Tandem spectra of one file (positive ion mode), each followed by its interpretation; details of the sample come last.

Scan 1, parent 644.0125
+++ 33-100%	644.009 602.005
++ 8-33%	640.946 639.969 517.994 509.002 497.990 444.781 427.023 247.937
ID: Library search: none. No confident formula. Precursor loses C2H2O to 602.005. Retention time: 2.1 min.

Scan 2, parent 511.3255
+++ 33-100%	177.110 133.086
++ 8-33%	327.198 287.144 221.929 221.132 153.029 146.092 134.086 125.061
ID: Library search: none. No confident formula. By mass alone: 146.092 C5H12N3O2+, 125.061 C7H9O2+. Retention time: 3.7 min.

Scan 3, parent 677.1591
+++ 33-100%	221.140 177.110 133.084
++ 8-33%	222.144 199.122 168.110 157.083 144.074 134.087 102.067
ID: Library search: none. No confident formula. Retention time: 4.4 min.

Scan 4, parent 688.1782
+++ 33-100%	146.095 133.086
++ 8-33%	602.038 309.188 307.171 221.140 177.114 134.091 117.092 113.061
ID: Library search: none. No confident formula. By mass alone: 117.092 C6H13O2+, 113.061 C6H9O2+. Retention time: 4.5 min.

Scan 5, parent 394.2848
+++ 33-100%	232.169 [C15H22NO+] 150.092 [C9H12NO+]
++ 8-33%	311.162 290.976 233.175 214.156 135.079 134.910 133.066 [C9H9O+]
+ 0-8%	270.980
ID: Likely formula C25H35N3O ([M+H]+, ion C25H36N3O+). Confidence 0.70. Retention time: 4.8 min.

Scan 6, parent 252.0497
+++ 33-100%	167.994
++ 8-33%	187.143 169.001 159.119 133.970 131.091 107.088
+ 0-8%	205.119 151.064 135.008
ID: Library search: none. Candidate ion formulas, none certain: C11H10NO6+ (score 0.84, explains 45%); C8H11FNO7+ (score 0.15, explains 51%). Top candidate: [M+H]+ of C11H9NO6. Retention time: 4.8 min.

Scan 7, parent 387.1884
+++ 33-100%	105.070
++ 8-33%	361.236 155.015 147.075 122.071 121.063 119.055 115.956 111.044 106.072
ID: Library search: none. No confident formula. By mass alone: 147.075 C5H11N2O3+, 105.070 C8H9+. Retention time: 5.0 min.

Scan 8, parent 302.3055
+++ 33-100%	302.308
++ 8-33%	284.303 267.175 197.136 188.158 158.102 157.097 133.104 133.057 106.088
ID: Ion formula probably C18H40NO2+. Some main peaks are unassigned, so the spectrum may be mixed. Retention time: 5.5 min.

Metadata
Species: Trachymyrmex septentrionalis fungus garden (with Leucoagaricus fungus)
Instrument: maXis
Material: fungus garden
Extract: dichloromethane-methanol 2:1
Setting: Georgia (colony collection site)
Health: healthy
Latitude and longitude as deposited: 33.08 N, 81.77 W
Method: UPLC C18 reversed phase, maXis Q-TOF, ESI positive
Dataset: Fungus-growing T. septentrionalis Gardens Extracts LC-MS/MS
